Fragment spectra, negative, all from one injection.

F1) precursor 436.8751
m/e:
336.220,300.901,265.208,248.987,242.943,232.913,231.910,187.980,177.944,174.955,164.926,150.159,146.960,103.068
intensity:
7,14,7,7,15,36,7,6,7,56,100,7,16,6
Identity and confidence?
Likely inorganic or metal-containing ion. Estimated probability 0.80. RT 740 s. Collision energy 35.

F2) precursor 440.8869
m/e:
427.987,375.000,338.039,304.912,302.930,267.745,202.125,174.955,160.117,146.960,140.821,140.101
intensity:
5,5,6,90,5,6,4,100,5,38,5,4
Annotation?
Likely inorganic or metal-containing ion. This scan alone may not settle the call. Estimated probability 0.78. RT 741 s. Collision energy 35.

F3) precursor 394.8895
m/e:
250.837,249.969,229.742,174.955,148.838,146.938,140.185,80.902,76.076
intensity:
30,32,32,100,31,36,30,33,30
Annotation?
Likely inorganic or metal-containing ion. Estimated probability 0.65. The spectrum may be mixed. RT 743 s. Collision energy 35.

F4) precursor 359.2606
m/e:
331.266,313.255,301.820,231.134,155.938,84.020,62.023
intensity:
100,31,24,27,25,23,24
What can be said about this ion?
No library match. No confident formula. Neutral losses: CO to 331.266, CH2O2 to 313.255. RT 745 s. Collision energy 35.

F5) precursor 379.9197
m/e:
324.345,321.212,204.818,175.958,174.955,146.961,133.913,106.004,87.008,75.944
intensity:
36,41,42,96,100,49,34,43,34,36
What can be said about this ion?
Likely inorganic or metal-containing ion. Estimated probability 0.65. The spectrum may be mixed. RT 749 s. Collision energy 35.

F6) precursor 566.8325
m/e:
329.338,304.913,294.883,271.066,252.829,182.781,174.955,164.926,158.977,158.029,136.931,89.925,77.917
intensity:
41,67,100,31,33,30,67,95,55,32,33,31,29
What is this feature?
Likely inorganic or metal-containing ion. Estimated probability 0.80. RT 752 s. Collision energy 35.

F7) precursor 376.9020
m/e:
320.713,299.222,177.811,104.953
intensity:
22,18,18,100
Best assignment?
Likely inorganic or metal-containing ion. Estimated probability 0.65. The spectrum may be mixed. RT 752 s. Collision energy 35.

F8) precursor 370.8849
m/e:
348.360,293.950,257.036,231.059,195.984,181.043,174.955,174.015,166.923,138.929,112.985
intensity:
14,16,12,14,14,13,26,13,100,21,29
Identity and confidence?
Likely inorganic or metal-containing ion. Estimated probability 0.80. RT 758 s. Collision energy 35.

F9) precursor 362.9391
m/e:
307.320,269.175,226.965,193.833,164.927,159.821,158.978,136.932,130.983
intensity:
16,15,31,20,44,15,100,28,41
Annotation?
Likely inorganic or metal-containing ion. Estimated probability 0.80. RT 759 s. Collision energy 35.

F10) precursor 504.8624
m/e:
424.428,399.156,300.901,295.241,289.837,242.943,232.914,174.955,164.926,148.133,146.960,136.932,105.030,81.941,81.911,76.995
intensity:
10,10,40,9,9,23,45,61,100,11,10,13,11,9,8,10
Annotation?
Likely inorganic or metal-containing ion. Estimated probability 0.80. RT 759 s. Collision energy 35.

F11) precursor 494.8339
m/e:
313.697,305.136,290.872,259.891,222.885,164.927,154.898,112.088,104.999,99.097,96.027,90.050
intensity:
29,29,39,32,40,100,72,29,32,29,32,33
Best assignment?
Likely inorganic or metal-containing ion. This scan alone may not settle the call. Estimated probability 0.78. The spectrum may be mixed. RT 760 s. Collision energy 35.

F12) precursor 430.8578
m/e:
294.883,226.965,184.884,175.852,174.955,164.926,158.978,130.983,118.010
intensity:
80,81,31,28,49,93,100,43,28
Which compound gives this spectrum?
Likely inorganic or metal-containing ion. Estimated probability 0.80. RT 760 s. Collision energy 35.

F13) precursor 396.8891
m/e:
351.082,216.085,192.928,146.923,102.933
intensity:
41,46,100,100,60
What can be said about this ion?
Likely inorganic or metal-containing ion. Estimated probability 0.80. RT 762 s. Collision energy 35.

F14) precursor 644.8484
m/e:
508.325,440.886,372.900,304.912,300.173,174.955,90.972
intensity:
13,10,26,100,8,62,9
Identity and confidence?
Likely inorganic or metal-containing ion. Estimated probability 0.80. RT 762 s. Collision energy 35.

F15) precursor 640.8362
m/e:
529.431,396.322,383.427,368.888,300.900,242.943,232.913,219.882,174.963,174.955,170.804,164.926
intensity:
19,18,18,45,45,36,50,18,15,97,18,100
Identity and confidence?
Likely inorganic or metal-containing ion. Estimated probability 0.80. RT 763 s. Collision energy 35.

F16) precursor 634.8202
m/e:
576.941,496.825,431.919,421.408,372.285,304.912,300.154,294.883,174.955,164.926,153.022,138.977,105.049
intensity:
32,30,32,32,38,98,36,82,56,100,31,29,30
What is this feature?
Likely inorganic or metal-containing ion. Estimated probability 0.65. RT 763 s. Collision energy 35.

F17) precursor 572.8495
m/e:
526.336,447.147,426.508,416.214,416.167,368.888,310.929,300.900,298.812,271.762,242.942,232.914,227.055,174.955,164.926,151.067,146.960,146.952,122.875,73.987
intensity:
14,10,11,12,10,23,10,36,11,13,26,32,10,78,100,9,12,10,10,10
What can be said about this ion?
Likely inorganic or metal-containing ion. Estimated probability 0.80. RT 764 s. Collision energy 35.

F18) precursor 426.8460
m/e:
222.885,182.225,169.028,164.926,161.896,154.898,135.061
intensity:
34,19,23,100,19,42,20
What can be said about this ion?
Likely inorganic or metal-containing ion. Estimated probability 0.80. RT 766 s. Collision energy 35.

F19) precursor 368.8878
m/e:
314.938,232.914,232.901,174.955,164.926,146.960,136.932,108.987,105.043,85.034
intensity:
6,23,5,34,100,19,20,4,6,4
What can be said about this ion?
Likely inorganic or metal-containing ion. Estimated probability 0.80. The spectrum may be mixed. RT 766 s. Collision energy 35.

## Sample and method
Sample origin: Homo sapiens
Mass spectrometer: Obitrap ID-X Tribrid
Sample metadata: clinical group: deceased body donor; material: tibial bone; time: 2-10 days (fresh, pre-placement); decomposition stage: Fresh; method: HILIC, negative ESI, metabolomics
Project: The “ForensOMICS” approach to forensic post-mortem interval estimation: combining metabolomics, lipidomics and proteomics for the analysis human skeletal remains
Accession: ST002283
